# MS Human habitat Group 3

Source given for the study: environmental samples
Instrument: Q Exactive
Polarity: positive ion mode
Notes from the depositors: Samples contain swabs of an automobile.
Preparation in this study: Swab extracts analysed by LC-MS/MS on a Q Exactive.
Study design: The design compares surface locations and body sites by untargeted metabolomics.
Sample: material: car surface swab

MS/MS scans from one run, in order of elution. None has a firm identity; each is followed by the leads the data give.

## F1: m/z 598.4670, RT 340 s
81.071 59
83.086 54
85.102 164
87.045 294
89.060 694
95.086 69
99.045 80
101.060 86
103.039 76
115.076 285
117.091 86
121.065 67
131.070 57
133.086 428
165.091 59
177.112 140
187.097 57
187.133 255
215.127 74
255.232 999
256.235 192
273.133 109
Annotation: Tentative formulas, best first: C34H64NO7+ 0.81. If C34H64NO7+: fragments: 273.133 C13H21O6+, 255.232 C16H31O2+, 215.127 C11H19O4+, 187.133 C10H19O3+, 187.097 C9H15O4+, 165.091 C10H13O2+, 131.070 C6H11O3+, 121.065 C8H9O+, 117.091 C6H13O2+, 115.076 C6H11O2+, 103.039 C4H7O3+, 101.060 C5H9O2+, 99.045 C5H7O2+, 95.086 C7H11+, 87.045 C4H7O2+, 85.102 C6H13+, 83.086 C6H11+, 81.071 C6H9+. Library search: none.

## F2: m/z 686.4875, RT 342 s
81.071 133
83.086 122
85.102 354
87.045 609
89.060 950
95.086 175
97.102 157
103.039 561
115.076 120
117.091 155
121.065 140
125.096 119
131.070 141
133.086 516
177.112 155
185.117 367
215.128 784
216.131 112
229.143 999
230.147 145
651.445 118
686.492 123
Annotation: By mass alone: 125.096 C8H13O+, 117.091 C6H13O2+, 115.076 C6H11O2+, 103.039 C4H7O3+, 97.102 C7H13+, 95.086 C7H11+, 89.060 C4H9O2+, 87.045 C4H7O2+, 85.102 C6H13+, 83.086 C6H11+, 81.071 C6H9+. No confident formula. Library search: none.

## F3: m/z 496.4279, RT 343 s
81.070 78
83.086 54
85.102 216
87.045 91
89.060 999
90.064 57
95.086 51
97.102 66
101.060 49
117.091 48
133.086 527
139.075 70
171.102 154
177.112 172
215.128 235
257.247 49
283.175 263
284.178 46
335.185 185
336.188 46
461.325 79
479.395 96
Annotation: By mass alone: 97.102 C7H13+, 95.086 C7H11+, 89.060 C4H9O2+, 87.045 C4H7O2+, 85.102 C6H13+, 83.086 C6H11+, 81.070 C6H9+. No confident formula. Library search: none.

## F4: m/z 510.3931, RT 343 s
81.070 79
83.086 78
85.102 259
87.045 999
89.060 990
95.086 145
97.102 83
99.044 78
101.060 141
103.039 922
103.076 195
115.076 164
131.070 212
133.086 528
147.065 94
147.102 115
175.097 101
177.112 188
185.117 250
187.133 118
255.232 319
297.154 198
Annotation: By mass alone: 115.076 C6H11O2+, 103.076 C5H11O2+, 103.039 C4H7O3+, 101.060 C5H9O2+, 99.044 C5H7O2+, 97.102 C7H13+, 95.086 C7H11+, 89.060 C4H9O2+, 87.045 C4H7O2+, 85.102 C6H13+, 83.086 C6H11+, 81.070 C6H9+. Tentative formulas, best first: C26H57NO6P+ 0.43. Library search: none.

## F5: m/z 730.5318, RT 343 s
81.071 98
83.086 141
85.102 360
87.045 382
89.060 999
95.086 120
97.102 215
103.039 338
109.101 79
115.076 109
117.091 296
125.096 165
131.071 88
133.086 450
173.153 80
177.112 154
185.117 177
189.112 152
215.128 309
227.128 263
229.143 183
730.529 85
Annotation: [M+NH4]+ of C36H72O13; a weak lead is CCCCCCCCCCCCCCOCCOCCOCCOCCOCCOCCOCCOCCOCCOCCOCC(=O)O or something close to it. Confidence 0.51.
Assigned peaks: 81.071: C6H9+ | 83.086: C6H11+ | 85.102: C6H13+ | 87.045: C4H7O2+ | 89.060: C4H9O2+ | 95.086: C7H11+ | 97.102: C7H13+ | 103.039: C4H7O3+ | 109.101: C8H13+ | 115.076: C6H11O2+ | 117.091: C6H13O2+ | 125.096: C8H13O+ | 131.071: C6H11O3+ | 173.153: C10H21O2+ | 177.112: C8H17O4+ | 185.117: C10H17O3+ | 189.112: C9H17O4+ | 215.128: C11H19O4+ | 227.128: C12H19O4+ | 229.143: C12H21O4+ | 730.529: precursor
Candidates for C36H72O13 [M+NH4]+, with the chance of each: CCCCCCCCCCCCCCOCCOCCOCCOCCOCCOCCOCCOCCOCCOCCOCC(=O)O: 0.38 | other: 0.62

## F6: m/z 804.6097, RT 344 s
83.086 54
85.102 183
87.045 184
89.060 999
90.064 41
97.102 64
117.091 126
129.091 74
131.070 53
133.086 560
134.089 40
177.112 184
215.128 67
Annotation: By mass alone: 131.070 C6H11O3+, 117.091 C6H13O2+, 97.102 C7H13+, 89.060 C4H9O2+, 87.045 C4H7O2+, 85.102 C6H13+, 83.086 C6H11+. No confident formula. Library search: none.

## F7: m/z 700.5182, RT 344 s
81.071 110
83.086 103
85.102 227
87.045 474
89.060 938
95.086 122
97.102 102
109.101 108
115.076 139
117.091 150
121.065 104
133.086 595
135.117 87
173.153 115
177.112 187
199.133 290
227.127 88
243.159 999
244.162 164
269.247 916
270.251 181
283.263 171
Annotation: C35H74NO12+; most likely C35H70O12 as [M+NH4]+. No structure assigned. A better scan would help confirm this. Confidence 0.81.
Assigned peaks: 81.071: C6H9+ | 83.086: C6H11+ | 85.102: C6H13+ | 87.045: C4H7O2+ | 89.060: C4H9O2+ | 95.086: C7H11+ | 97.102: C7H13+ | 109.101: C8H13+ | 115.076: C6H11O2+ | 117.091: C6H13O2+ | 121.065: C8H9O+ | 135.117: C10H15+ | 173.153: C10H21O2+ | 177.112: C8H17O4+ | 199.133: C11H19O3+ | 227.127: C12H19O4+ | 243.159: C13H23O4+ | 269.247: C17H33O2+ | 283.263: C18H35O2+
Candidates for C35H70O12 [M+NH4]+, with the chance of each: CCCCCCCCCCCCCCC(=O)OCCOCCOCCOCCOCCOCCOCCOCCOCCOCCO (in silico): 0.13 | other: 0.87

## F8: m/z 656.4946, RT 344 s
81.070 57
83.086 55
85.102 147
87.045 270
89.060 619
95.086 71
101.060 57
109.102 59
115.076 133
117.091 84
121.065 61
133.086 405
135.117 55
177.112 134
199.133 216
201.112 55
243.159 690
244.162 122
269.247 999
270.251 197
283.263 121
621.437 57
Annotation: C33H70NO11+; most likely C33H66O11 as [M+NH4]+. No structure assigned. A better scan would help confirm this. Confidence 0.85.
Assigned peaks: 81.070: C6H9+ | 83.086: C6H11+ | 85.102: C6H13+ | 87.045: C4H7O2+ | 89.060: C4H9O2+ | 95.086: C7H11+ | 101.060: C5H9O2+ | 109.102: C8H13+ | 115.076: C6H11O2+ | 117.091: C6H13O2+ | 121.065: C8H9O+ | 135.117: C10H15+ | 177.112: C8H17O4+ | 199.133: C11H19O3+ | 201.112: C10H17O4+ | 243.159: C13H23O4+ | 269.247: C17H33O2+ | 283.263: C18H35O2+
Candidates for C33H66O11 [M+NH4]+, with the chance of each: CCCCCCCCCCCCCCC(=O)OCCOCCOCCOCCOCCOCCOCCOCCOCCO (in silico): 0.13 | CC(C)CCCCCCCCCCCC(=O)OCCOCCOCCOCCOCCOCCOCCOCCOCCO (in silico): 0.03 | other: 0.84

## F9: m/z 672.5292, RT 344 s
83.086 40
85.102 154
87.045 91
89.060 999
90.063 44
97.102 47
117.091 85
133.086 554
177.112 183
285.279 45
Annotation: [M+NH4]+ of C34H70O11; a weak lead is CCCCCCCCCCCCCCOCCOCCOCCOCCOCCOCCOCCOCCOCCOCCO or something close to it. Class: Organooxygen compounds. Confidence 0.56.
Assigned peaks: 83.086: C6H11+ | 85.102: C6H13+ | 87.045: C4H7O2+ | 89.060: C4H9O2+ | 97.102: C7H13+ | 117.091: C6H13O2+ | 177.112: C8H17O4+ | 285.279: C18H37O2+
Candidates for C34H70O11 [M+NH4]+, with the chance of each: CCCCCCCCCCCCCCOCCOCCOCCOCCOCCOCCOCCOCCOCCOCCO: 0.56 | other: 0.44

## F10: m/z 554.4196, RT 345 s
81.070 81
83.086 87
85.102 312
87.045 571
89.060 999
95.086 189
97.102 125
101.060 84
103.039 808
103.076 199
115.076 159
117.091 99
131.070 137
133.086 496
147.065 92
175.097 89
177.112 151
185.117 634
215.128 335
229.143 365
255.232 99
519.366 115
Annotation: By mass alone: 117.091 C6H13O2+, 115.076 C6H11O2+, 103.076 C5H11O2+, 103.039 C4H7O3+, 101.060 C5H9O2+, 97.102 C7H13+, 95.086 C7H11+, 89.060 C4H9O2+, 87.045 C4H7O2+, 85.102 C6H13+, 83.086 C6H11+, 81.070 C6H9+. No confident formula. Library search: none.

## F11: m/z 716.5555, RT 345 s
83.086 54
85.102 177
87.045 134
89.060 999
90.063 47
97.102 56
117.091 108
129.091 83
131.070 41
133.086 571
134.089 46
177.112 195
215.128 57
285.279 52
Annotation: [M+NH4]+ of C36H74O12; a weak lead is CCCCCCCCCCCCCCOCCOCCOCCOCCOCCOCCOCCOCCOCCOCCOCCO or something close to it. Class: Organooxygen compounds. Confidence 0.68.
Assigned peaks: 83.086: C6H11+ | 85.102: C6H13+ | 87.045: C4H7O2+ | 89.060: C4H9O2+ | 97.102: C7H13+ | 117.091: C6H13O2+ | 129.091: C7H13O2+ | 131.070: C6H11O3+ | 177.112: C8H17O4+ | 215.128: C11H19O4+ | 285.279: C18H37O2+
Candidates for C36H74O12 [M+NH4]+, with the chance of each: CCCCCCCCCCCCCCOCCOCCOCCOCCOCCOCCOCCOCCOCCOCCOCCO: 0.68 | other: 0.32

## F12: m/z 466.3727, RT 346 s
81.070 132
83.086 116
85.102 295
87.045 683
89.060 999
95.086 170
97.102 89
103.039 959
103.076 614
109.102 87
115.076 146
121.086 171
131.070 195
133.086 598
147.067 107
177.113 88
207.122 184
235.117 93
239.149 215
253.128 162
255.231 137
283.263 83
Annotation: Tentative composition C24H52NO7+. Confidence 0.52.
Assigned peaks: 81.070: C6H9+ | 83.086: C6H11+ | 85.102: C6H13+ | 87.045: C4H7O2+ | 95.086: C7H11+ | 97.102: C7H13+ | 103.039: C4H7O3+ | 103.076: C5H11O2+ | 109.102: C8H13+ | 115.076: C6H11O2+ | 121.086: C5H13O3+ | 131.070: C6H11O3+ | 207.122: C9H19O5+ | 235.117: C10H19O6+ | 239.149: C10H23O6+ | 253.128: C10H21O7+ | 255.231: C16H31O2+
Candidates for C24H48O7 [M+NH4]+, with the chance of each: CCCCCCCCCCCCCCOCCOCCOCCOCCOCC(=O)O: 0.31 | other: 0.69

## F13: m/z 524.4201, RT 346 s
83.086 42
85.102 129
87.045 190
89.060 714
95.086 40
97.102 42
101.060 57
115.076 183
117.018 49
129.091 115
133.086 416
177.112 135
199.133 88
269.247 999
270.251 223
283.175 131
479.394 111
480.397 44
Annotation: By mass alone: 115.076 C6H11O2+, 101.060 C5H9O2+, 89.060 C4H9O2+, 87.045 C4H7O2+, 85.102 C6H13+. No confident formula. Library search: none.

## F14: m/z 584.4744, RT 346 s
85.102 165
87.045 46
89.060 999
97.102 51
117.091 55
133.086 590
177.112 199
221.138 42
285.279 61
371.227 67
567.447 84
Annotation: [M+NH4]+ of C30H62O9; a weak lead is CCCCCCCCCCCCCCOCCOCCOCCOCCOCCOCCOCCOCCO or something close to it. Class: Organooxygen compounds. Confidence 0.65.
Assigned peaks: 85.102: C6H13+ | 87.045: C4H7O2+ | 89.060: C4H9O2+ | 97.102: C7H13+ | 117.091: C6H13O2+ | 177.112: C8H17O4+ | 221.138: C10H21O5+ | 285.279: C18H37O2+ | 371.227: C16H35O9+ | 567.447: C30H63O9+
Candidates for C30H62O9 [M+NH4]+, with the chance of each: CCCCCCCCCCCCCCOCCOCCOCCOCCOCCOCCOCCOCCO: 0.65 | other: 0.35

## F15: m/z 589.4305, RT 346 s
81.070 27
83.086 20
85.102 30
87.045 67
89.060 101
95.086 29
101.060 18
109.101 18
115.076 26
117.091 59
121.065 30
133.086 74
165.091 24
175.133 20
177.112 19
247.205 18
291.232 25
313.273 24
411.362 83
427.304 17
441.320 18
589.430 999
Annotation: C30H62NaO9+; most likely C30H62O9 as [M+Na]+. No structure assigned. Another ion of the same compound would help confirm this. Confidence 0.73.
Assigned peaks: 81.070: C6H9+ | 83.086: C6H11+ | 85.102: C6H13+ | 87.045: C4H7O2+ | 89.060: C4H9O2+ | 95.086: C7H11+ | 101.060: C5H9O2+ | 109.101: C8H13+ | 115.076: C6H11O2+ | 117.091: C6H13O2+ | 121.065: C8H9O+ | 165.091: C10H13O2+ | 175.133: C9H19O3+ | 177.112: C8H17O4+ | 247.205: C17H27O+ | 291.232: C19H31O2+ | 313.273: C19H37O3+ | 427.304: C22H44NaO6+ | 441.320: C23H46NaO6+ | 589.430: precursor

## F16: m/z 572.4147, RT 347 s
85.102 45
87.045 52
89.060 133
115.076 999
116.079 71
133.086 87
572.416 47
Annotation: C31H58NO8+; most likely C31H54O8 as [M+NH4]+. No structure assigned. Confidence 0.77.
Assigned peaks: 85.102: C6H13+ | 87.045: C4H7O2+ | 115.076: C6H11O2+ | 572.416: precursor
Candidates for C31H54O8 [M+NH4]+, with the chance of each: CCCCCCCCCc1ccc(OCCOCCOCCOCCOCCOCCOC(=O)CCC)cc1: 0.20 | C=COCCOCCOCCOCCOCCOCCOCCOc1ccc(CCCCCCCCC)cc1: 0.07 | other: 0.73

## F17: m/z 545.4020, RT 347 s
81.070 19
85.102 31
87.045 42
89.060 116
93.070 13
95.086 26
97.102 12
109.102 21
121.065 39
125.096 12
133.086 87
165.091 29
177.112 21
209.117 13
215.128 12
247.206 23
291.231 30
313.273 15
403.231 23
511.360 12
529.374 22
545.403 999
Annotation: C28H58NaO8+; most likely C28H58O8 as [M+Na]+. No structure assigned. Another ion of the same compound would help confirm this. Confidence 0.87.
Assigned peaks: 81.070: C6H9+ | 85.102: C6H13+ | 87.045: C4H7O2+ | 93.070: C7H9+ | 95.086: C7H11+ | 97.102: C7H13+ | 109.102: C8H13+ | 121.065: C8H9O+ | 125.096: C8H13O+ | 165.091: C10H13O2+ | 209.117: C12H17O3+ | 215.128: C11H19O4+ | 247.206: C17H27O+ | 313.273: C19H37O3+ | 403.231: C18H36NaO8+ | 529.374: C27H54NaO8+ | 545.403: precursor

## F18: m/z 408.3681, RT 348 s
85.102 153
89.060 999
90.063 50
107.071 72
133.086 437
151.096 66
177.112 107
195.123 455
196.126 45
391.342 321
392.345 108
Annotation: [M+NH4]+ of C22H46O5; a weak lead is 2-[2-[2-(2-tetradecoxyethoxy)ethoxy]ethoxy]ethanol, CCCCCCCCCCCCCCOCCOCCOCCOCCO or something close to it. Confidence 0.69.
Assigned peaks: 85.102: C6H13+ | 107.071: C4H11O3+ | 151.096: C6H15O4+ | 195.123: C8H19O5+ | 391.342: C22H47O5+
Candidates for C22H46O5 [M+NH4]+, with the chance of each: 2-[2-[2-(2-tetradecoxyethoxy)ethoxy]ethoxy]ethanol, CCCCCCCCCCCCCCOCCOCCOCCOCCO: 0.69 | other: 0.31

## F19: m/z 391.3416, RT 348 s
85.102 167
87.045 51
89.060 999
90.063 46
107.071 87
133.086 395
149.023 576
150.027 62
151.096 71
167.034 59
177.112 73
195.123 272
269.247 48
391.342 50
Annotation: [M+H]+ of C22H46O5; a weak lead is 2-[2-[2-(2-tetradecoxyethoxy)ethoxy]ethoxy]ethanol, CCCCCCCCCCCCCCOCCOCCOCCOCCO or something close to it. Class: Organooxygen compounds. Confidence 0.70.
Assigned peaks: 85.102: C6H13+ | 87.045: C4H7O2+ | 107.071: C4H11O3+ | 151.096: C6H15O4+ | 195.123: C8H19O5+ | 391.342: precursor
Candidates for C22H46O5 [M+H]+, with the chance of each: 2-[2-[2-(2-tetradecoxyethoxy)ethoxy]ethoxy]ethanol, CCCCCCCCCCCCCCOCCOCCOCCOCCO: 0.70 | other: 0.30

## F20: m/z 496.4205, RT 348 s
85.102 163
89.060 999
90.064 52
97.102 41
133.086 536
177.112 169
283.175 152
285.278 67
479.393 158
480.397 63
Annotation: [M+NH4]+ of C26H54O7; a weak lead is 3,6,9,12,15,18-Hexaoxadotriacontan-1-ol, CCCCCCCCCCCCCCOCCOCCOCCOCCOCCOCCO or something close to it. Class: Organooxygen compounds. Confidence 0.59.
Assigned peaks: 85.102: C6H13+ | 97.102: C7H13+ | 283.175: C12H27O7+ | 479.393: C26H55O7+
Candidates for C26H54O7 [M+NH4]+, with the chance of each: 3,6,9,12,15,18-Hexaoxadotriacontan-1-ol, CCCCCCCCCCCCCCOCCOCCOCCOCCOCCOCCO: 0.59 | other: 0.41

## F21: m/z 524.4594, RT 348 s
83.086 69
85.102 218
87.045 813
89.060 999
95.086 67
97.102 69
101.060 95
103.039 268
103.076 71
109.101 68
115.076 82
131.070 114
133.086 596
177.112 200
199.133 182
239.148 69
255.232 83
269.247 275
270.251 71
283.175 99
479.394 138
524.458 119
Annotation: By mass alone: 115.076 C6H11O2+, 109.101 C8H13+, 103.076 C5H11O2+, 103.039 C4H7O3+, 101.060 C5H9O2+, 97.102 C7H13+, 95.086 C7H11+, 89.060 C4H9O2+, 87.045 C4H7O2+, 85.102 C6H13+, 83.086 C6H11+. No confident formula. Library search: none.

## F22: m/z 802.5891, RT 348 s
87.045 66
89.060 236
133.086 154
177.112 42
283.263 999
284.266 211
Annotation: [M+NH4]+ of C40H80O14; probably CCCCCCCCCCCCCCCC(=O)OCCOCCOCCOCCOCCOCCOCCOCCOCCOCCOCCOCCO or a near isomer. Class: Fatty Acyls. Confidence 0.72.
Assigned peaks: 87.045: C4H7O2+ | 89.060: C4H9O2+ | 177.112: C8H17O4+ | 283.263: C18H35O2+
Candidates for C40H80O14 [M+NH4]+, with the chance of each: CCCCCCCCCCCCCCCC(=O)OCCOCCOCCOCCOCCOCCOCCOCCOCCOCCOCCOCCO: 0.72 | other: 0.28
